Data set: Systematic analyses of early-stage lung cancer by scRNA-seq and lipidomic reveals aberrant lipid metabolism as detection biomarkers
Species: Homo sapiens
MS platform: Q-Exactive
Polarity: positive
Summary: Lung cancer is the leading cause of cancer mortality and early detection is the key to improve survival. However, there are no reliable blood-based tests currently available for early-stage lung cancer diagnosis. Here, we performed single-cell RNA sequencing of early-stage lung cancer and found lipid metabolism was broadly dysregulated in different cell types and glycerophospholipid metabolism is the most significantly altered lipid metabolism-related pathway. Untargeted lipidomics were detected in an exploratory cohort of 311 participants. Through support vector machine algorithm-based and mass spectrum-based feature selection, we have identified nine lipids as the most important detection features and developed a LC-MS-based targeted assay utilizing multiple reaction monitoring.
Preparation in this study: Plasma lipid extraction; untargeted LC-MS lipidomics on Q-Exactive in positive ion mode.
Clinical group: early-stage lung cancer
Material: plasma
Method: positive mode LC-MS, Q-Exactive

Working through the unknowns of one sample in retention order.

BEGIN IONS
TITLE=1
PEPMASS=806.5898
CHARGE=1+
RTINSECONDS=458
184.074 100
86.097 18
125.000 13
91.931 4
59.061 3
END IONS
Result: Tentatively the lipid PC 35:1;O2 (C43H84NO10P, [M+H]+).
Peak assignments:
- 125.000 = C2H6O4P+
- 86.097 = C5H12N+

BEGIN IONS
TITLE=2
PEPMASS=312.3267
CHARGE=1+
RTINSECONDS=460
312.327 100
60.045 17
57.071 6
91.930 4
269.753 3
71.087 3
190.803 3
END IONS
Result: Tentatively N-octadecylacetamide, CCCCCCCCCCCCCCCCCCNC(C)=O or a related isomer (C20H41NO, [M+H]+).
Chance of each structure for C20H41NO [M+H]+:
- N-octadecylacetamide, CCCCCCCCCCCCCCCCCCNC(C)=O: 39%
- not listed: 61%
Peak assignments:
- 312.327 = precursor
- 71.087 = C5H11+
- 60.045 = C2H6NO+
- 57.071 = C4H9+

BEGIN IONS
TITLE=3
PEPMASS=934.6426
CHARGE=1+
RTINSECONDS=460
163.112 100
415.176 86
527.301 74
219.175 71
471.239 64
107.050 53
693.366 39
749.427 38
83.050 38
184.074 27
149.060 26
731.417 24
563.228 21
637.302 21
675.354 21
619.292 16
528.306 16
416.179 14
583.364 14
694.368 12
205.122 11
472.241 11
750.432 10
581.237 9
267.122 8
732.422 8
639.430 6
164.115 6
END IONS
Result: Likely CC(C)(C)c1cc(CCC(=O)OCC(CO)(COC(=O)CCc2cc(C(C)(C)C)c(O)c(C(C)(C)C)c2)COC(=O)CCc2cc(C(C)(C)C)c(O)c(C(C)(C)C)c2)cc(C(C)(C)C)c1O (C56H84O10, [M+NH4]+).
Chance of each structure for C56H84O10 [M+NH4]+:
- CC(C)(C)c1cc(CCC(=O)OCC(CO)(COC(=O)CCc2cc(C(C)(C)C)c(O)c(C(C)(C)C)c2)COC(=O)CCc2cc(C(C)(C)C)c(O)c(C(C)(C)C)c2)cc(C(C)(C)C)c1O: 75%
- not listed: 25%
Peak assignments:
- 749.427 = C44H61O10+
- 693.366 = C40H53O10+
- 639.430 = C39H59O7+
- 637.302 = C36H45O10+
- 583.364 = C35H51O7+
- 581.237 = C32H37O10+
- 527.301 = C31H43O7+
- 471.239 = C27H35O7+
- 415.176 = C23H27O7+
- 267.122 = C14H19O5+
- 219.175 = C15H23O+ (*Cc1cc(C(C)(C)C)c(O)c(C(C)(C)C)c1)
- 205.122 = C13H17O2+
- 163.112 = C11H15O+
- 149.060 = C9H9O2+
- 107.050 = C7H7O+ hydroxybenzyl
- 83.050 = C5H7O+

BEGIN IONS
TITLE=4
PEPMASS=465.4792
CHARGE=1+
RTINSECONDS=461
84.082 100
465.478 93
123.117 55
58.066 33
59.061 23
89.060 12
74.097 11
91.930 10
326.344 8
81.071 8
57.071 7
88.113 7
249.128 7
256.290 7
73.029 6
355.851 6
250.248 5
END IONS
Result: Best ion formula, uncertain: C30H61N2O+.
Peak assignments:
- 465.478 = precursor
- 326.344 = C21H44NO+
- 123.117 = C9H15+
- 88.113 = C5H14N+
- 84.082 = C5H10N+
- 81.071 = C6H9+
- 74.097 = C4H12N+
- 59.061 = C2H7N2+
- 58.066 = C3H8N+
- 57.071 = C4H9+

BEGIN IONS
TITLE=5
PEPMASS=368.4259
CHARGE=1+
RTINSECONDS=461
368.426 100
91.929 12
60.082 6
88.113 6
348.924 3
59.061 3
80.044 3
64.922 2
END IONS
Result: C25H54N+; most likely C25H54N as [M]+. No structure assigned.

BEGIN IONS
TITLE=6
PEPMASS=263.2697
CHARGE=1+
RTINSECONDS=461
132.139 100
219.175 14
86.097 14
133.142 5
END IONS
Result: Best ion formula, uncertain: C14H35N2O2+.
Peak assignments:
- 132.139 = C7H18NO+
- 86.097 = C5H12N+

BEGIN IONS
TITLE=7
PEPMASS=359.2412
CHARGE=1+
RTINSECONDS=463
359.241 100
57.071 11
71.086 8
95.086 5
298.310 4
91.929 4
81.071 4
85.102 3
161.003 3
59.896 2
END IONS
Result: C17H36NaO6+; most likely C17H36O6 as [M+Na]+. No structure assigned. Class: Organooxygen compounds. This ion alone may not settle the call.
Peak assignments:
- 359.241 = precursor
- 95.086 = C7H11+
- 85.102 = C6H13+
- 81.071 = C6H9+
- 71.086 = C5H11+
- 57.071 = C4H9+

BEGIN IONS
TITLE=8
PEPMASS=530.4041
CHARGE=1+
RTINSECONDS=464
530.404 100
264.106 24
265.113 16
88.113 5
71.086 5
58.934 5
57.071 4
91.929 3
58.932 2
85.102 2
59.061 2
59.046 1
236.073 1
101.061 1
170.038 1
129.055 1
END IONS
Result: Fragments with one fitting formula: 88.113 C5H14N+, 85.102 C6H13+, 71.086 C5H11+, 59.061 C2H7N2+, 57.071 C4H9+.

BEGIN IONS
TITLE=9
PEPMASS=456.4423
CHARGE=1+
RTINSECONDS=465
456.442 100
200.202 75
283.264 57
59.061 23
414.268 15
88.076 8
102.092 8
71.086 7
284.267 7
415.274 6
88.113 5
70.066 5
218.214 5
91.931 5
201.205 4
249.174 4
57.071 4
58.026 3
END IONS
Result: Best ion formula, uncertain: C28H58NO3+.
Peak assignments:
- 456.442 = precursor
- 283.264 = C18H35O2+
- 218.214 = C12H28NO2+
- 200.202 = C12H26NO+
- 71.086 = C5H11+
- 57.071 = C4H9+

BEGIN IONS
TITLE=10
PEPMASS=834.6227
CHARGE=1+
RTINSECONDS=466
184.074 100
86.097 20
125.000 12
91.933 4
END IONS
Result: Tentatively the lipid PC 37:1;O2 (C45H88NO10P, [M+H]+).
Peak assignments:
- 125.000 = C2H6O4P+
- 86.097 = C5H12N+

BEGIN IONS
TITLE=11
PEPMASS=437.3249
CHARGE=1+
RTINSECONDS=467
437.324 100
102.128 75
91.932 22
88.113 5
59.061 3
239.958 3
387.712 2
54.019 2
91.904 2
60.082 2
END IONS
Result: Fragments with one fitting formula: 102.128 C6H16N+, 88.113 C5H14N+.

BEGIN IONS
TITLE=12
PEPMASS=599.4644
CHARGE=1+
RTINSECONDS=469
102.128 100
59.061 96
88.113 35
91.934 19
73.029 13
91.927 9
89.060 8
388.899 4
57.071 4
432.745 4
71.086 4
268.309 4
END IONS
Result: Best ion formula, uncertain: C36H64NaO5+. This ion alone may not settle the call. Much of the strong signal is not assigned to this ion.

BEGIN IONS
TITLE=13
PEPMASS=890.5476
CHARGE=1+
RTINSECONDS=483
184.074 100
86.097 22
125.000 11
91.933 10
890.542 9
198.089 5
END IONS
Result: Best ion formula, uncertain: C47H82NNaO11P+. This ion alone may not settle the call.
Peak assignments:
- 86.097 = C5H12N+

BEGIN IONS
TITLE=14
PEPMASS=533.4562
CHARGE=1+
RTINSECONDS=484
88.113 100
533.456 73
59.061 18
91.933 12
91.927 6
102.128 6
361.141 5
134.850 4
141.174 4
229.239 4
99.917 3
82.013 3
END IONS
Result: Ion formula C32H62NaO4+; adduct and structure open. This ion alone may not settle the call. Much of the strong signal is not assigned to this ion.

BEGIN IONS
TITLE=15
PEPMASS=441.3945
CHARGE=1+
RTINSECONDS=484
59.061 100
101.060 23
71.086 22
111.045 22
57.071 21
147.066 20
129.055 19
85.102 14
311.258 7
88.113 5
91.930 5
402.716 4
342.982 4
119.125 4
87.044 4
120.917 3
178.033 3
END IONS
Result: C27H53O4+; most likely C27H52O4 as [M+H]+. No structure assigned. Class: Fatty Acyls.
Chance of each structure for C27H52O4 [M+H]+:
- CCCCCCCCCCCCCOC(=O)CCCCC(=O)OCCCCCCCC (in silico): 14%
- not listed: 86%
Peak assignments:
- 311.258 = C19H35O3+
- 147.066 = C6H11O4+
- 129.055 = C6H9O3+
- 111.045 = C6H7O2+
- 101.060 = C5H9O2+
- 85.102 = C6H13+
- 71.086 = C5H11+
- 57.071 = C4H9+

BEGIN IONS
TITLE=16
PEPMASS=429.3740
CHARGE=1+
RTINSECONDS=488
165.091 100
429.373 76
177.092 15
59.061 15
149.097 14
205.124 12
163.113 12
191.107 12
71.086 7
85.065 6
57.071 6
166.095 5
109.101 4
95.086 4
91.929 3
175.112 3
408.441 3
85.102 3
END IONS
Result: Best ion formula, uncertain: C29H49O2+. Class: Prenol lipids.
Chance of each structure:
- Cc1c(C)c2c(c(C)c1O)CCC(C)(C=CCC(C)CCCC(C)CCCC(C)C)O2 as [M+H]+: 30%
- Cc1c(C)c2c(c(C)c1O)CCC(C)(CCCC(C)CCCC(C)CCCC(C)(C)O)O2 as [M+H-H2O]+: 5%
- Cc1c(C)c2c(c(C)c1O)CCC(C)(CCCC(C)CCCC(C)CCC1CC1C)O2 as [M+H]+: 4%
- C=C(C)C(CCC(C)CCCC(C)C)CCC1(C)CCc2c(C)c(O)c(C)c(C)c2O1 as [M+H]+: 3%
- not listed: 58%
Peak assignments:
- 429.373 = precursor
- 205.124 = C13H17O2+
- 191.107 = C12H15O2+
- 177.092 = C11H13O2+
- 165.091 = C10H13O2+
- 163.113 = C11H15O+
- 149.097 = C10H13O+
- 109.101 = C8H13+
- 85.065 = C5H9O+
- 71.086 = C5H11+
- 57.071 = C4H9+

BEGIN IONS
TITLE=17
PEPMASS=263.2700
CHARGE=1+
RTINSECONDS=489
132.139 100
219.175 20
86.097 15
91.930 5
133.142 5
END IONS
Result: Best ion formula, uncertain: C14H35N2O2+.
Peak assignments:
- 132.139 = C7H18NO+
- 86.097 = C5H12N+

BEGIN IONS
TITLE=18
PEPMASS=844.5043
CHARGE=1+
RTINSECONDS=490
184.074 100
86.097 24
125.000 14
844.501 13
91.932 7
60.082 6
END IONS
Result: Fragments with one fitting formula: 86.097 C5H12N+, 60.082 C3H10N+.

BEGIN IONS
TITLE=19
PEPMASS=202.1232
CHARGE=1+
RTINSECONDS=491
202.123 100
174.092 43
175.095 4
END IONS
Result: Tentatively 6-ethoxy-2,4-dimethylquinoline, CCOc1ccc2nc(C)cc(C)c2c1 (C13H15NO, [M+H]+). Class: Quinolines and derivatives.
Chance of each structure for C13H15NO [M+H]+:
- 6-ethoxy-2,4-dimethylquinoline, CCOc1ccc2nc(C)cc(C)c2c1: 67%
- not listed: 33%
Peak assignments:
- 202.123 = precursor
- 174.092 = C11H12NO+ (loss of C2H4)
